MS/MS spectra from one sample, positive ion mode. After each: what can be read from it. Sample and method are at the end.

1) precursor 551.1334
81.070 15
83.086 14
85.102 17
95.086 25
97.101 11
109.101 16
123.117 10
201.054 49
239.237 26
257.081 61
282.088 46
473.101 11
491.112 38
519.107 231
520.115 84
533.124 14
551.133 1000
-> Losses from the precursor: CH4O to 519.107, C2H4O2 to 491.112. Candidate ion formulas, none certain: C32H23O9+, score 0.73; C20H27N2O16+, score 0.17. The first would be C32H22O9 as [M+H]+. If C32H23O9+: main product ions: 533.124 C32H21O8+, 519.107 C31H19O8+, 491.112 C30H19O7+, 473.101 C30H17O6+, 257.081 C15H13O4+, 201.054 C12H9O3+, 81.070 C6H9+. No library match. Retention 445 s.

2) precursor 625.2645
173.096 21
191.106 29 C12H15O2+
267.138 22
475.198 609 C25H31O9+
477.215 65
501.228 21
519.240 25 C31H35O7+
531.238 39
537.251 27 C31H37O8+ loss of CH5NaO3
547.234 165
565.249 39
566.255 39
575.229 94
579.260 28 C31H40NaO9+ loss of CH2O2
593.236 51 C31H38NaO10+ loss of CH4O
595.255 20
607.255 236 C32H40NaO10+ loss of H2O
625.266 1000 C32H42NaO11+ (precursor)
-> Ion formula probably C32H42NaO11+. This scan alone may not settle the call. Retention 472 s.

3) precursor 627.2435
81.070 32 C6H9+
113.000 28
121.101 21 C9H13+
135.081 33 C9H11O+
149.132 20 C11H17+
223.133 26 C13H19O3+
309.206 31 C18H29O4+
503.211 24
521.216 29
533.216 45
549.213 249
567.223 46
568.232 39 C31H36O10+•
577.208 90
581.234 21 C30H38NaO10+ loss of CH2O2
595.221 37
609.235 235
627.245 1000 C31H40NaO12+ (precursor)
-> Ion formula probably C31H40NaO12+. This scan alone may not settle the call. Retention 473 s.

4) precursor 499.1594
327.086 157 C18H15O6+
337.070 55 C19H13O6+
353.065 186 C19H13O7+
355.081 39
379.081 179 C21H15O7+
383.076 45 C20H15O8+
407.076 367
425.086 1000 C22H17O9+ loss of C4H10O
481.149 185 C26H25O9+ loss of H2O
499.160 81 C26H27O10+ (precursor)
-> Ion formula probably C26H27O10+. Retention 478 s.

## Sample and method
Sample origin: Senna hebecarpa
MS platform: Orbitrap Fusion
Setting: botanical garden, adult live plants
Title: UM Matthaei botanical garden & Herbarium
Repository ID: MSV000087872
